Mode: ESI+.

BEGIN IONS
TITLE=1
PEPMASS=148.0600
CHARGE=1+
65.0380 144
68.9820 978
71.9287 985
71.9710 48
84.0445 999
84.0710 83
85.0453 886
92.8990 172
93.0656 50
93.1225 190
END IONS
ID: [M+H]+ of C5H9NO4; best candidate, uncertain: glutamic acid, NC(CCC(=O)O)C(=O)O. Much of the strong signal is not assigned to this ion. Eluted at 2.3 min.

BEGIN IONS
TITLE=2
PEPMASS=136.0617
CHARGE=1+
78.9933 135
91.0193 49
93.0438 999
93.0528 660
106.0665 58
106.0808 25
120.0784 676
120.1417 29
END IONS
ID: Best ion formula, uncertain: C5H6N5+. Much of the strong signal is not assigned to this ion. Eluted at 2.1 min.

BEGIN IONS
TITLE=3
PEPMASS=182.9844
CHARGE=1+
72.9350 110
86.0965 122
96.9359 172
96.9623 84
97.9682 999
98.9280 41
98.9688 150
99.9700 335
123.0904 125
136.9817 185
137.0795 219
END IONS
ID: Reads as inorganic or metal-containing ion. Eluted at 2.3 min.

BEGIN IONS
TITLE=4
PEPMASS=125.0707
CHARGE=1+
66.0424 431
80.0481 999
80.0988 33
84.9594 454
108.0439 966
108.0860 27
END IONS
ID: C6H9N2O+; most likely C6H8N2O as [M+H]+. No structure assigned. Eluted at 1.9 min.

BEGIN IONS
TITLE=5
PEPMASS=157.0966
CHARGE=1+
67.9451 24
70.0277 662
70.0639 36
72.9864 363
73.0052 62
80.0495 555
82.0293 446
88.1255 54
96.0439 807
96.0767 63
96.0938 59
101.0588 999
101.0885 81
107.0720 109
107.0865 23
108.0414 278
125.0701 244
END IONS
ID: C7H13N2O2+; most likely C7H12N2O2 as [M+H]+. No structure assigned. Eluted at 1.9 min.
Assigned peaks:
125.0701: C6H9N2O+ (loss of CH4O)
101.0588: C5H9O2+ (loss of C2H4N2)
96.0439: C5H6NO+ (loss of C2H7NO)
82.0293: C4H4NO+ (loss of C3H9NO)
80.0495: C5H6N+ (loss of C2H7NO2)
70.0277: C3H4NO+ (loss of C4H9NO)

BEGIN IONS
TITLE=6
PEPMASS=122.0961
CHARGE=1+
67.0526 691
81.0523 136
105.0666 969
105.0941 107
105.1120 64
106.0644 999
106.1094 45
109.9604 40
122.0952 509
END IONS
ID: C8H12N+; most likely C8H11N as [M+H]+. No structure assigned. Eluted at 2.3 min.

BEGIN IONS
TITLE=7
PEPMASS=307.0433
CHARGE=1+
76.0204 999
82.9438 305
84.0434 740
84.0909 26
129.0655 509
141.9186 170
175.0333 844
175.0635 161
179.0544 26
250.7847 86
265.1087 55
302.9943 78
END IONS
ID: No formula scored well. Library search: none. Eluted at 2.2 min.

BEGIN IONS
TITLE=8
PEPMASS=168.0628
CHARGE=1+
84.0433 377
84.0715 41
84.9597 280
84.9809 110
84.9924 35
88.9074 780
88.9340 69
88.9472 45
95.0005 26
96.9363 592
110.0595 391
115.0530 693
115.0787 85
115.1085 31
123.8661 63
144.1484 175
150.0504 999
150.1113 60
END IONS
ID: The ion is C6H11NNaO3+. Another ion of the same compound would help confirm this. Much of the strong signal is not assigned to this ion. Eluted at 2.3 min.

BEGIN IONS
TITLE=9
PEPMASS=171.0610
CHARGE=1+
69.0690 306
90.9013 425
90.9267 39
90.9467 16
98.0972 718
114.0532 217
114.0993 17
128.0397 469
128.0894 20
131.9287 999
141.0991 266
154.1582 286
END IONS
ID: No formula scored well. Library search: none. Eluted at 1.9 min.

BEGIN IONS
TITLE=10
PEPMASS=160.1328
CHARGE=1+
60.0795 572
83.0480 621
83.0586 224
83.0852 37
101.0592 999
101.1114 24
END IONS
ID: The ion is C8H18NO2+. A better scan would help confirm this. Eluted at 1.8 min.

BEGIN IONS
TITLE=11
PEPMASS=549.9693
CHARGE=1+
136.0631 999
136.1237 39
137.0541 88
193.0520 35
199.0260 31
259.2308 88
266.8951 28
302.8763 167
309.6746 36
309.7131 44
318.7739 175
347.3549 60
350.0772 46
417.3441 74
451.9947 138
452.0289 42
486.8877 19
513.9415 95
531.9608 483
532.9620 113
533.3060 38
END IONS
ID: Mass differences fit H2O to 531.9608, H3PO4 to 451.9947. No formula scored well. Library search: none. Eluted at 2.3 min.

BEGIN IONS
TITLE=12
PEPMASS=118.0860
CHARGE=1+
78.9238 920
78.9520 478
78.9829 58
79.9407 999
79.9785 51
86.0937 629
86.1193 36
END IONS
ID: Best ion formula, uncertain: C5H12NO2+. Much of the strong signal is not assigned to this ion. Eluted at 2.1 min.

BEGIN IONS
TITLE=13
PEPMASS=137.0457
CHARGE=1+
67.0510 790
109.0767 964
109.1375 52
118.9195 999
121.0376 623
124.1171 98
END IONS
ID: Best ion formula, uncertain: C5H5N4O+. Much of the strong signal is not assigned to this ion. Eluted at 2.2 min.

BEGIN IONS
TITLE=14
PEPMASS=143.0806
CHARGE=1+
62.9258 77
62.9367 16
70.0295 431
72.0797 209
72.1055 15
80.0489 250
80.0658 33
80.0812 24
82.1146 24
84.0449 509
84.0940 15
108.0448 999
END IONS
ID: C6H11N2O2+; most likely C6H10N2O2 as [M+H]+. No structure assigned. A better scan would help confirm this. Eluted at 1.9 min.
Assigned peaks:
108.0448: C6H6NO+ (loss of H2O + NH3)
84.0449: C4H6NO+ (loss of C2H5NO)
80.0489: C5H6N+ (loss of CH5NO2)
72.0797: C4H10N+ (loss of C2HNO2)
70.0295: C3H4NO+ (loss of C3H7NO)

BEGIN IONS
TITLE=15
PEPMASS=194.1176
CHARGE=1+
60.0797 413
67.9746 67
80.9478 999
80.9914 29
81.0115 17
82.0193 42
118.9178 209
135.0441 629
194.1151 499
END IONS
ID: C11H16NO2+; most likely C11H15NO2 as [M+H]+. No structure assigned. Eluted at 1.9 min.

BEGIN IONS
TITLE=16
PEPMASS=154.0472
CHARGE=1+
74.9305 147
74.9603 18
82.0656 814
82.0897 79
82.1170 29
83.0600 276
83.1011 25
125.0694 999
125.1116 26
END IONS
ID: No formula scored well. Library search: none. Eluted at 2.0 min.

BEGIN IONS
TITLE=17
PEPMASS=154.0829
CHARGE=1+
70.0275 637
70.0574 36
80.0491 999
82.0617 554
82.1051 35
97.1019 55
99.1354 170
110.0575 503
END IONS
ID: No formula scored well. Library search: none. Eluted at 2.0 min.

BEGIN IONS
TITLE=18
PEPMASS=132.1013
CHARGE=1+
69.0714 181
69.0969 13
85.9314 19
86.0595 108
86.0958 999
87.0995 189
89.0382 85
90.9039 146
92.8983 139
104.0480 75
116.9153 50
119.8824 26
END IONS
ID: C6H14NO2+; most likely C6H13NO2 as [M+H]+. No structure assigned. A better scan would help confirm this. Eluted at 1.9 min.
Assigned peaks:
86.0958: C5H12N+ (loss of CH2O2)
86.0595: C4H8NO+ (loss of C2H6O)
Candidates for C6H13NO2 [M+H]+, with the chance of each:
Isoleucine, CCC(C)C(N)C(=O)O: 0.30
Leucine, CC(C)CC(N)C(=O)O: 0.07
Norleucine, CCCCC(N)C(=O)O: 0.04
other: 0.59

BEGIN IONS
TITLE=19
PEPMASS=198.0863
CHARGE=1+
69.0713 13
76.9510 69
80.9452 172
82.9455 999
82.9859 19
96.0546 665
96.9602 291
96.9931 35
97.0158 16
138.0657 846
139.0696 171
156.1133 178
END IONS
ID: The ion is C8H12N3O3+. A better scan would help confirm this. Much of the strong signal is not assigned to this ion. Eluted at 2.1 min.

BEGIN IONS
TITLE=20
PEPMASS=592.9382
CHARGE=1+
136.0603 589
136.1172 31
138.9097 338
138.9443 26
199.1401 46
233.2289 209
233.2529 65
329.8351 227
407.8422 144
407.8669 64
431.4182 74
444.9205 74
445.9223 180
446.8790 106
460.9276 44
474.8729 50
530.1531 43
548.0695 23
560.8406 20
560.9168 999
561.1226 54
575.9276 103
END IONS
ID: Reads as inorganic or metal-containing ion. Eluted at 2.2 min.

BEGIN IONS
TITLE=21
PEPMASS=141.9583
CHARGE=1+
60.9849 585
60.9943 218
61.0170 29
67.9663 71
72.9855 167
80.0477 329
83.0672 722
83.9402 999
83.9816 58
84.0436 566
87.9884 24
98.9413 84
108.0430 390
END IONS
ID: Reads as inorganic or metal-containing ion. A better scan would help confirm this. Eluted at 2.1 min.

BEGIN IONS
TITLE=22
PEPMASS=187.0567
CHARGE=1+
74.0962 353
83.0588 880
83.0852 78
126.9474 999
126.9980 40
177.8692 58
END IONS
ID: No formula scored well. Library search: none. Eluted at 2.2 min.

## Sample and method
Organism or sample type: Homo sapiens
Instrument: 6540 Q-TOF LC/MS
Preparation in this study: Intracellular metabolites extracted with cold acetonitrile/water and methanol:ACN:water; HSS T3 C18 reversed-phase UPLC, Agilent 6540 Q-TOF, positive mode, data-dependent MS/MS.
Time: 16 h
Treatment: IL-12/IL-18 plus anti-CD3/CD28
Material: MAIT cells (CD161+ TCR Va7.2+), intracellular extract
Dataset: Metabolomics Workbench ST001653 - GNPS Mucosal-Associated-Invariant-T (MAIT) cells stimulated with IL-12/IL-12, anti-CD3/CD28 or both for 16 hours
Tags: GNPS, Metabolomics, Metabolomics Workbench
